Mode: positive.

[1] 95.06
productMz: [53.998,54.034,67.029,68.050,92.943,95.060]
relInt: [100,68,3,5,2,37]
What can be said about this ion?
Low-mass fragments fit 68.050 C4H6N+, 54.034 C3H4N+. Elutes at 609 s.

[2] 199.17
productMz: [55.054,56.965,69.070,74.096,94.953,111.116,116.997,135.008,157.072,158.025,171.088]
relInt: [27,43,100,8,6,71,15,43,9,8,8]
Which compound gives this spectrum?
Low-mass fragments fit 69.070 C5H9+, 55.054 C4H7+. Elutes at 611 s.

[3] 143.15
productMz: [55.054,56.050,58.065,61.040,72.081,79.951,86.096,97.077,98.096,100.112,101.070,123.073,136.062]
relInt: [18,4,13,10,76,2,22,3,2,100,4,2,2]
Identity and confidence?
The ion at 72.081 would be the monomer if this is a proton-bound dimer. Elutes at 612 s.

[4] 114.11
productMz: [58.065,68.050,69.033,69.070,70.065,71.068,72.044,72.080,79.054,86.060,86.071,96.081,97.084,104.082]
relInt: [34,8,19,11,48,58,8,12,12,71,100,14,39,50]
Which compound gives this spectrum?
No confident match or formula. Elutes at 613 s.

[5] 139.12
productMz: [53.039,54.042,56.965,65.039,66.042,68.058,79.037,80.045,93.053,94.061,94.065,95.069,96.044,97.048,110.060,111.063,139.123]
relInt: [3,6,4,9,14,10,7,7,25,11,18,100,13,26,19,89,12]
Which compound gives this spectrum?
No annotation. Elutes at 615 s.

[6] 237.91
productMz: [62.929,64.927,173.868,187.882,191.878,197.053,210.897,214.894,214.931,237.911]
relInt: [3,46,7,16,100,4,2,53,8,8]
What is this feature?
Reads as inorganic or metal-containing ion. Elutes at 616 s.

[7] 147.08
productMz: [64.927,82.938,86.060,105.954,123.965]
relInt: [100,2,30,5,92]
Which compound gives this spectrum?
Reads as inorganic or metal-containing ion. Elutes at 617 s.

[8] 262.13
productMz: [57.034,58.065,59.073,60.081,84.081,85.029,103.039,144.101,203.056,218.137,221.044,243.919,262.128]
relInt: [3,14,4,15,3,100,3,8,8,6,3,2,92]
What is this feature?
Low-mass fragments fit 85.029 C4H5O2+, 60.081 C3H10N+, 58.065 C3H8N+. Possible markers: 85.029 (the acylcarnitine marker). Elutes at 617 s.

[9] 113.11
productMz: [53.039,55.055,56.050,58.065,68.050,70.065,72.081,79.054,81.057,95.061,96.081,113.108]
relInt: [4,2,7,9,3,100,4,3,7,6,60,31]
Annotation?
No annotation. Elutes at 618 s.

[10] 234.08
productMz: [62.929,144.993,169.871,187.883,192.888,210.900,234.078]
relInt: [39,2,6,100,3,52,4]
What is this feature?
Reads as inorganic or metal-containing ion. Elutes at 619 s.

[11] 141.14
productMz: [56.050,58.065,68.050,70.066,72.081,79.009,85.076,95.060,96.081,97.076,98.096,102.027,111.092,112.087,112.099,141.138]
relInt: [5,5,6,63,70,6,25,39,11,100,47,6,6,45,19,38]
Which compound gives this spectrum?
Low-mass fragments fit 111.092 C6H11N2+, 98.096 C6H12N+, 97.076 C5H9N2+, 96.081 C6H10N+, 85.076 C4H9N2+, 72.081 C4H10N+, 70.066 C4H8N+, 68.050 C4H6N+, 58.065 C3H8N+, 56.050 C3H6N+. Possible markers: 70.066 (proline immonium). Elutes at 620 s.

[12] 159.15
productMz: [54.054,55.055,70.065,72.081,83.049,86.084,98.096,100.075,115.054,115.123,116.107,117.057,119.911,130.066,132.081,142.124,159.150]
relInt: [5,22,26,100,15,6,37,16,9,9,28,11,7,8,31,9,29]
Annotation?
Low-mass fragments fit 116.107 C6H14NO+, 115.123 C6H15N2+, 100.075 C5H10NO+, 98.096 C6H12N+, 72.081 C4H10N+, 70.065 C4H8N+, 55.055 C4H7+. Possible markers: 70.065 (proline immonium). Elutes at 620 s.

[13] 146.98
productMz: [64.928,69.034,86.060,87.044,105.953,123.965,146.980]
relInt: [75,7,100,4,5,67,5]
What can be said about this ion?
Unknown. Elutes at 621 s.

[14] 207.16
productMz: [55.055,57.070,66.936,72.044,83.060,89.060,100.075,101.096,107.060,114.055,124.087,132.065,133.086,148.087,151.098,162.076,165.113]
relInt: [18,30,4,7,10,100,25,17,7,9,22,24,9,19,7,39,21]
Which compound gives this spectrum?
Low-mass fragments fit 151.098 C7H11N4+, 148.087 C8H10N3+, 133.086 C6H13O3+, 124.087 C6H10N3+, 107.060 C6H7N2+, 101.096 C6H13O+, 89.060 C4H9O2+, 83.060 C4H7N2+, 57.070 C4H9+. Possible markers: 89.060 (polyethylene glycol unit). Elutes at 623 s.

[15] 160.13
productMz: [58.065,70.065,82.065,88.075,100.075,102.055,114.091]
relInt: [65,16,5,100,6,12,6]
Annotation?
Low-mass fragments fit 114.091 C6H12NO+, 100.075 C5H10NO+, 88.075 C4H10NO+. Elutes at 623 s.

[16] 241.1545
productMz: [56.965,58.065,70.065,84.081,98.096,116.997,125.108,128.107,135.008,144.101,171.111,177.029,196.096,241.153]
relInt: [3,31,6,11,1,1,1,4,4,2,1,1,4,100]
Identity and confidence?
Low-mass fragments fit 128.107 C7H14NO+, 84.081 C5H10N+, 70.065 C4H8N+, 58.065 C3H8N+. Possible markers: 84.081 (lysine or pipecolate immonium), 70.065 (proline immonium). Elutes at 625 s.

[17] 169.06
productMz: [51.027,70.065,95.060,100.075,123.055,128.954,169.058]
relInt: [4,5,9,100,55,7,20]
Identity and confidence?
Low-mass fragments fit 100.075 C5H10NO+, 95.060 C5H7N2+. Elutes at 625 s.

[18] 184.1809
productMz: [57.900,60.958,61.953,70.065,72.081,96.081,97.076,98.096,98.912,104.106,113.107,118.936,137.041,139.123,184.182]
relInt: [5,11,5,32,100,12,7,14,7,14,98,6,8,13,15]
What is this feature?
Low-mass fragments fit 139.123 C8H15N2+, 113.107 C6H13N2+, 98.096 C6H12N+, 97.076 C5H9N2+, 96.081 C6H10N+, 72.081 C4H10N+, 70.065 C4H8N+. Possible markers: 70.065 (proline immonium). Elutes at 627 s.

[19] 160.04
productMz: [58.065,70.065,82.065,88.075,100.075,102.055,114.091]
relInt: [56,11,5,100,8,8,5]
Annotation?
Low-mass fragments fit 82.065 C5H8N+. Elutes at 629 s.

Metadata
Sample origin: Homo sapiens
Instrument: Q Exactive
Preparation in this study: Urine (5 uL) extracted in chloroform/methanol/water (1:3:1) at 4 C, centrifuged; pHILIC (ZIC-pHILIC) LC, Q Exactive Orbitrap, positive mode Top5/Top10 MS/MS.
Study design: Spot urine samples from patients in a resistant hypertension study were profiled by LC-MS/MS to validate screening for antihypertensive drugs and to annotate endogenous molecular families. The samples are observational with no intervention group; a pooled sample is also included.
Smoking: NonSmoker
Material: urine
Clinical group: resistant hypertension patients
Extract: chloroform/methanol/water (1:3:1)
Method: pHILIC, Q Exactive, positive mode MS/MS
Project: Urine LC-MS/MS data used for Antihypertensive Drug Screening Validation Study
